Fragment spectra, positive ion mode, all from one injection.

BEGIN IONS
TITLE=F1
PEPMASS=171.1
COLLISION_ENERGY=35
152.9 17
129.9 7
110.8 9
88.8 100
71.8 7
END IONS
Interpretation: Tentative composition C9H19N2O+. This spectrum alone may not be enough to confirm it. Retention time: 3236 s.

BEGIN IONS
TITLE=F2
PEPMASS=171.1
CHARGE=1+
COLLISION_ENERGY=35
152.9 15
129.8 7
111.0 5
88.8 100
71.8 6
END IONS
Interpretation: Tentative composition C9H19N2O+. This spectrum alone may not be enough to confirm it. Retention time: 3232 s.

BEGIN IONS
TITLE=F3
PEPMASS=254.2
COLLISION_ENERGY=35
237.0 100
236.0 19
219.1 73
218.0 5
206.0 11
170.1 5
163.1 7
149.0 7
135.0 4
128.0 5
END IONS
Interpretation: Tentative composition C16H32NO+. This spectrum alone may not be enough to confirm it. Retention time: 3240 s.

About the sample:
Organism listed for the study: Solanum lycopersicum
MS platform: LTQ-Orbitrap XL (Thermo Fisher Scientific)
Sample metadata: dev stage: stage 2 fruit; isolate: KTP001; tissue: fruit; organism: Solanum lycopersicum
Title: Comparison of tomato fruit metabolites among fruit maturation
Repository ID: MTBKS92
